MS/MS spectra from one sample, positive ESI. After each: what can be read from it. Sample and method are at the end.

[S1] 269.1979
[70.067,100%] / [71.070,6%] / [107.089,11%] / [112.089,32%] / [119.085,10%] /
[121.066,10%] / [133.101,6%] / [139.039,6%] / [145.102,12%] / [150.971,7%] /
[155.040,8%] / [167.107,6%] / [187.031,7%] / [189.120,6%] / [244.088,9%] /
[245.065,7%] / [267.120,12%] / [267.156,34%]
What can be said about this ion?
Tentative composition C13H25N4O2+. A better scan would help confirm this. Estimated probability 0.69. tR 3.0 min.
Peak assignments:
  167.107: C10H15O2+
  145.102: C11H13+
  133.101: C10H13+
  121.066: C8H9O+
  119.085: C9H11+
  70.067: C4H8N+

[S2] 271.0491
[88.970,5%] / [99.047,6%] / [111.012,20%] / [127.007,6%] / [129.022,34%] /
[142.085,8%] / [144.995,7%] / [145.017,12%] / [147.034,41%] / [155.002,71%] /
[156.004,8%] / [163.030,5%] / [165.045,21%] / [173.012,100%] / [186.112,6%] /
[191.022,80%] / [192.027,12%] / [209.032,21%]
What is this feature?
Reads as metal adduct ion. Estimated probability 0.62. tR 0.5 min.

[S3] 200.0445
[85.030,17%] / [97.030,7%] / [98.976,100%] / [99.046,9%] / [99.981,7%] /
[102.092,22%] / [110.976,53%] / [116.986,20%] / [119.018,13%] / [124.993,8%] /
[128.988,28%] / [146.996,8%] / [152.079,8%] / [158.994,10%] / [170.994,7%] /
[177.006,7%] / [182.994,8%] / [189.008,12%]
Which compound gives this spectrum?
Probably not a sample metabolite as such: calcium adduct ion, CaC4H13N2O3Na+. Estimated probability 0.69. tR 0.2 min.

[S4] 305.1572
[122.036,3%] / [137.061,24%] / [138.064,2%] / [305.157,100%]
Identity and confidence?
[M+Na]+ of C12H26O7, probably Hexaethylene glycol, OCCOCCOCCOCCOCCOCCO. Another ion of the same compound would help confirm this. Estimated probability 0.80. tR 2.5 min.
Peak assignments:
  305.157: precursor
  137.061: C8H9O2+

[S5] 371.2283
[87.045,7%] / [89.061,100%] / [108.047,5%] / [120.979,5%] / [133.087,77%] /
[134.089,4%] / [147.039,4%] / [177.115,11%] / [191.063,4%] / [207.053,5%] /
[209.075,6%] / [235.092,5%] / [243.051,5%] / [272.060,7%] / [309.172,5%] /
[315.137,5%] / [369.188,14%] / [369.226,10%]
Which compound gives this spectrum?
[M+H]+ of C16H34O9, probably Octaethylene glycol, OCCOCCOCCOCCOCCOCCOCCOCCO. Likely class: Organooxygen compounds. A better scan would help confirm this. Estimated probability 0.81. tR 2.9 min.
Structure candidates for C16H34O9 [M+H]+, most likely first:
  Octaethylene glycol, OCCOCCOCCOCCOCCOCCOCCOCCO 0.81
  something else 0.19
Peak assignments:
  177.115: C8H17O4+
  133.087: C6H13O3+
  89.061: C4H9O2+
  87.045: C4H7O2+

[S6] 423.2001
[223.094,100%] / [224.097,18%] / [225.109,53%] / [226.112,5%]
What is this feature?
Tentative composition C20H32NaO8+. Estimated probability 0.86. tR 2.1 min.
Peak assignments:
  225.109: C10H18NaO4+
  223.094: C10H16NaO4+

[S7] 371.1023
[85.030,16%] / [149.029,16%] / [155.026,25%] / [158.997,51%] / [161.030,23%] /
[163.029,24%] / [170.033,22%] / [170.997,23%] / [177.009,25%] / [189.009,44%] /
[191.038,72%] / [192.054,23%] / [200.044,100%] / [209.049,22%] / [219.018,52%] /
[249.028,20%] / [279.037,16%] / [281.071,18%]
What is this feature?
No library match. No confident formula. Mass differences fit C6H10O5 to 209.049, C6H12O6 to 191.038. Low-mass fragments fit 85.030 C4H5O2+. tR 0.3 min.

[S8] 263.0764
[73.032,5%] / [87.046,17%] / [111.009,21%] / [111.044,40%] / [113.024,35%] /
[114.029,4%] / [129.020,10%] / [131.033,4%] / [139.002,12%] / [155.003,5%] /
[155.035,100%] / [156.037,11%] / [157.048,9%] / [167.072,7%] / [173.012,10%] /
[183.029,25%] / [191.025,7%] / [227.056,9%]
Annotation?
Tentative composition C10H15O8+. Estimated probability 0.69. tR 0.4 min.
Peak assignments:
  227.056: C10H11O6+
  183.029: C8H7O5+
  167.072: C9H11O3+
  157.048: C7H9O4+
  155.035: C7H7O4+
  131.033: C5H7O4+
  129.020: C5H5O4+
  113.024: C5H5O3+
  111.044: C6H7O2+
  111.009: C5H3O3+
  87.046: C4H7O2+

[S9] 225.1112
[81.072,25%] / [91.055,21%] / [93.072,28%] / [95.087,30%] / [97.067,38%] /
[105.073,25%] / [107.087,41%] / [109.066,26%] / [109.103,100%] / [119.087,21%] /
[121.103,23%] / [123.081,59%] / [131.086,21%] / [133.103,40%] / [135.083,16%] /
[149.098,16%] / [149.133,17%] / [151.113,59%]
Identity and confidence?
Tentative composition C12H17O4+. Estimated probability 0.80. tR 3.4 min.
Peak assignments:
  151.113: C10H15O+
  149.098: C10H13O+
  135.083: C9H11O+
  133.103: C10H13+
  131.086: C10H11+
  123.081: C8H11O+
  121.103: C9H13+
  119.087: C9H11+
  109.103: C8H13+
  109.066: C7H9O+
  107.087: C8H11+
  97.067: C6H9O+
  95.087: C7H11+
  93.072: C7H9+
  91.055: C7H7+
  81.072: C6H9+

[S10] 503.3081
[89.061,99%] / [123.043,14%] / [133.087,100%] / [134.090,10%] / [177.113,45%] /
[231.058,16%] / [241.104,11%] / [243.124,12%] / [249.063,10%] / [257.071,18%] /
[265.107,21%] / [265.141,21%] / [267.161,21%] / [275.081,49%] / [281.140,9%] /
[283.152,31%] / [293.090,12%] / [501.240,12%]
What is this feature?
[M+H]+ of C22H46O12, probably undecaethylene glycol, OCCOCCOCCOCCOCCOCCOCCOCCOCCOCCOCCO. Likely class: Organooxygen compounds. Estimated probability 0.83. tR 3.3 min.
Structure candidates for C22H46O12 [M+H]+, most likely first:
  undecaethylene glycol, OCCOCCOCCOCCOCCOCCOCCOCCOCCOCCOCCO 0.83
  something else 0.17
Peak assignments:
  267.161: C15H23O4+
  265.107: C14H17O5+
  249.063: C9H13O8+
  243.124: C12H19O5+
  177.113: C8H17O4+
  133.087: C6H13O3+
  123.043: C7H7O2+
  89.061: C4H9O2+

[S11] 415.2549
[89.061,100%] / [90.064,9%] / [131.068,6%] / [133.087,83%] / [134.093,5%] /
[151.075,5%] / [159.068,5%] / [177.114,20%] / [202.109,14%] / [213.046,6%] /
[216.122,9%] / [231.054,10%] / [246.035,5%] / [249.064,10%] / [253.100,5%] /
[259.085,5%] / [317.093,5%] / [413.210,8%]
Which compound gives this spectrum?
[M+H]+ of C18H38O10, probably Nonaethylene glycol, OCCOCCOCCOCCOCCOCCOCCOCCOCCO. Likely class: Organooxygen compounds. Estimated probability 0.77. tR 3.1 min.
Structure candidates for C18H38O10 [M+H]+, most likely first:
  Nonaethylene glycol, OCCOCCOCCOCCOCCOCCOCCOCCOCCO 0.77
  something else 0.23
Peak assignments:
  177.114: C8H17O4+
  159.068: C7H11O4+
  151.075: C9H11O2+
  133.087: C6H13O3+
  89.061: C4H9O2+

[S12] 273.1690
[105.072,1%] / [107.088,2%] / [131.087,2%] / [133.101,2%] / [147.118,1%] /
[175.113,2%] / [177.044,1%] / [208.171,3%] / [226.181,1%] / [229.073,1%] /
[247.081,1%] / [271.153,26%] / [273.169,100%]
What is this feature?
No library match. Candidate ion formulas, none certain: C14H25O5+ 0.50. Low-mass fragments fit 107.088 C8H11+. tR 3.3 min.

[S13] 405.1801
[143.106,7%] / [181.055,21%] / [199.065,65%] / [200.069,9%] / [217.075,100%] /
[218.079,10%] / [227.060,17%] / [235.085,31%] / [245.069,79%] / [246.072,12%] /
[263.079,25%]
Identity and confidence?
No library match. Candidate ion formulas, none certain: C16H29N4O6S+ 0.09. tR 1.3 min.

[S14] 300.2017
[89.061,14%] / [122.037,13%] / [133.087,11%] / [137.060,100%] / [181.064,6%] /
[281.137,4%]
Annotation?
[M+NH4]+ of C12H26O7, probably Hexaethylene glycol, OCCOCCOCCOCCOCCOCCO. Estimated probability 0.83. tR 2.5 min.
Structure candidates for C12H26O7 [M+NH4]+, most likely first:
  Hexaethylene glycol, OCCOCCOCCOCCOCCOCCO 0.83
  something else 0.17
Peak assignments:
  137.060: C8H9O2+
  133.087: C6H13O3+
  89.061: C4H9O2+

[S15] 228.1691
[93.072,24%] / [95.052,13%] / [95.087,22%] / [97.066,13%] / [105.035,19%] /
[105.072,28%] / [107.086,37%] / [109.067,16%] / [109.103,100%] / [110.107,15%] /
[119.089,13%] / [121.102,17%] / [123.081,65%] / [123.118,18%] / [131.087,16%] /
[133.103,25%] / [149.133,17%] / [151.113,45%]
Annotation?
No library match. No confident formula. Low-mass fragments fit 123.118 C9H15+, 121.102 C9H13+. tR 3.5 min.

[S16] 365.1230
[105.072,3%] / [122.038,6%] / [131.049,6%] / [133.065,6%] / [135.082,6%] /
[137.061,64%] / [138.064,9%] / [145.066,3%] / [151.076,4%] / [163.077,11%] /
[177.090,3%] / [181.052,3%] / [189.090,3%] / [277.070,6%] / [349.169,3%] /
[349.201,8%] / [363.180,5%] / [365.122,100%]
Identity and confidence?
Tentative composition C19H17N4O4+. Estimated probability 0.51. tR 3.5 min.
Peak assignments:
  365.122: precursor
  277.070: C15H9N4O2+
  163.077: C10H11O2+
  151.076: C9H11O2+
  145.066: C10H9O+
  137.061: C8H9O2+
  135.082: C9H11O+
  133.065: C9H9O+
  131.049: C9H7O+
  105.072: C8H9+

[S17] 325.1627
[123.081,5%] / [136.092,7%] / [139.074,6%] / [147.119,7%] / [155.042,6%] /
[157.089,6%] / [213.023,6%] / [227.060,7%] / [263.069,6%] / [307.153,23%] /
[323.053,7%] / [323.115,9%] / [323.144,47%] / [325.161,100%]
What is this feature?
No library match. Candidate ion formulas, none certain: C12H25N2O8+ 0.14. Mass differences fit H2O to 307.153. tR 2.9 min.

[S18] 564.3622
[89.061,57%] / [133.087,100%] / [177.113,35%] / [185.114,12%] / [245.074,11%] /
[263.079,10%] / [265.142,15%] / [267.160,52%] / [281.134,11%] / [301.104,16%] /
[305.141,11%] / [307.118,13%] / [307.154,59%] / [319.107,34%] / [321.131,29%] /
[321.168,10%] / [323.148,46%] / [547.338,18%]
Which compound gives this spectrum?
[M+NH4]+ of C24H50O13, probably dodecaethylene glycol, OCCOCCOCCOCCOCCOCCOCCOCCOCCOCCOCCOCCO. Likely class: Organooxygen compounds. Estimated probability 0.70. tR 3.4 min.
Structure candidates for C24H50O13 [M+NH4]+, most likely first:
  dodecaethylene glycol, OCCOCCOCCOCCOCCOCCOCCOCCOCCOCCOCCOCCO 0.70
  something else 0.30
Peak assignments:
  547.338: C24H51O13+
  307.154: C17H23O5+
  307.118: C16H19O6+
  305.141: C17H21O5+
  267.160: C15H23O4+
  265.142: C15H21O4+
  177.113: C8H17O4+
  133.087: C6H13O3+
  89.061: C4H9O2+

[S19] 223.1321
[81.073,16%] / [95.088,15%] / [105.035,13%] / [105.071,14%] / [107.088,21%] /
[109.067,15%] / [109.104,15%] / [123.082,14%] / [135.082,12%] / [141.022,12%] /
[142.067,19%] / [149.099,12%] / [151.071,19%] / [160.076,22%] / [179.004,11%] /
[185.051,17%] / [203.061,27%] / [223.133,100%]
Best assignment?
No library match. No confident formula. Low-mass fragments fit 95.088 C7H11+. tR 3.5 min.

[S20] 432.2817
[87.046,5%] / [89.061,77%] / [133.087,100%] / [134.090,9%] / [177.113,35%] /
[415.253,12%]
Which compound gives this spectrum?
[M+NH4]+ of C18H38O10, probably Nonaethylene glycol, OCCOCCOCCOCCOCCOCCOCCOCCOCCO. Likely class: Organooxygen compounds. Estimated probability 0.87. tR 3.1 min.
Structure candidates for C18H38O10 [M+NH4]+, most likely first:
  Nonaethylene glycol, OCCOCCOCCOCCOCCOCCOCCOCCOCCO 0.87
  something else 0.13
Peak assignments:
  415.253: C18H39O10+
  177.113: C8H17O4+
  133.087: C6H13O3+
  89.061: C4H9O2+

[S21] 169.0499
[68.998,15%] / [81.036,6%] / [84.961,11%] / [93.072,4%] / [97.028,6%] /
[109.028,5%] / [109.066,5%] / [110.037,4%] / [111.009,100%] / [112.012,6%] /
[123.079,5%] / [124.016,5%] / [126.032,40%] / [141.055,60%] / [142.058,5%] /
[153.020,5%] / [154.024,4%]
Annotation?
[M+H]+ of C8H8O4; best candidate, uncertain: 2,6-Dimethoxyquinone, COC1=CC(=O)C=C(OC)C1=O. Likely class: Organooxygen compounds. Estimated probability 0.59. tR 2.3 min.
Structure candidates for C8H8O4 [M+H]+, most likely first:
  2,6-Dimethoxyquinone, COC1=CC(=O)C=C(OC)C1=O 0.59
  2,5-Dimethoxy-1,4-benzoquinone, COC1=CC(=O)C(OC)=CC1=O 0.14
  4,5-dimethoxycyclohexa-3,5-diene-1,2-dione, COC1=CC(=O)C(=O)C=C1OC 0.05
  3,5-dimethoxycyclohexa-3,5-diene-1,2-dione, COC1=CC(=O)C(=O)C(OC)=C1 0.04
  something else 0.18
Peak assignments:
  153.020: C7H5O4+
  141.055: C7H9O3+
  111.009: C5H3O3+
  109.028: C6H5O2+
  97.028: C5H5O2+
  68.998: C3HO2+

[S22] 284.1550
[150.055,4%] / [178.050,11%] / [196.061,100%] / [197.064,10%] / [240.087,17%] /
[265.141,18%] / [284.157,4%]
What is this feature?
Probably not a sample metabolite as such: calcium adduct ion, CaC13H26NO3+. Estimated probability 0.56. tR 3.0 min.

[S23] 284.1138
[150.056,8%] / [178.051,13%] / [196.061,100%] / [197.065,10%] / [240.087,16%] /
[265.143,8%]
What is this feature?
Tentative composition C13H18NO6+. Estimated probability 0.52. tR 3.0 min.
Structure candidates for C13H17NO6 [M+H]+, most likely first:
  Cc1nc(C)c(C(=O)OCCO)cc1C(=O)OCCO (in silico) 0.13
  something else 0.87
Peak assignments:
  240.087: C11H14NO5+
  196.061: C9H10NO4+
  178.051: C9H8NO3+
  150.056: C8H8NO2+

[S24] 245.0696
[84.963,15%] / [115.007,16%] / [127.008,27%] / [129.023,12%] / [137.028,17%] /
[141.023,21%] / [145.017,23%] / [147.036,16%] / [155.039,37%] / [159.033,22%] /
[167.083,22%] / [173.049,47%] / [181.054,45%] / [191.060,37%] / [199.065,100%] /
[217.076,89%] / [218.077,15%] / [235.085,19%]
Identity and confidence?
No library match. Candidate ion formulas, none certain: C8H13N4O3S+ 0.57. The first would be C8H12N4O3S as [M+H]+. Assuming C8H13N4O3S+: assigned ions: 217.076 C7H13N4O2S+, 199.065 C7H11N4OS+, 191.060 C5H11N4O2S+, 181.054 C7H9N4S+, 173.049 C5H9N4OS+, 167.083 C8H11N2O2+, 159.033 C4H7N4OS+, 155.039 C5H7N4S+, 141.023 C4H5N4S+, 137.028 C4H9O3S+. Mass differences fit CO to 217.076, CH2O2 to 199.065, CH2O2 + H2O to 181.054. tR 1.2 min.

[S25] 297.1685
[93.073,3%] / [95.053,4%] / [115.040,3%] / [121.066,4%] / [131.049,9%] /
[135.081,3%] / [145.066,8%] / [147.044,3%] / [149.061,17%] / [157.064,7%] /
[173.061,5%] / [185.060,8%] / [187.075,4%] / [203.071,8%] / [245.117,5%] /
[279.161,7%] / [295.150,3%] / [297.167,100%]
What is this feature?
Tentative composition C16H25O5+. Estimated probability 0.54. tR 3.0 min.
Peak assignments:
  297.167: precursor
  279.161: C16H23O4+
  245.117: C15H17O3+
  157.064: C11H9O+
  149.061: C9H9O2+
  147.044: C9H7O2+
  145.066: C10H9O+
  135.081: C9H11O+
  131.049: C9H7O+
  121.066: C8H9O+
  115.040: C5H7O3+

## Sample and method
Mass spectrometer: maXis
Material: swab
Project: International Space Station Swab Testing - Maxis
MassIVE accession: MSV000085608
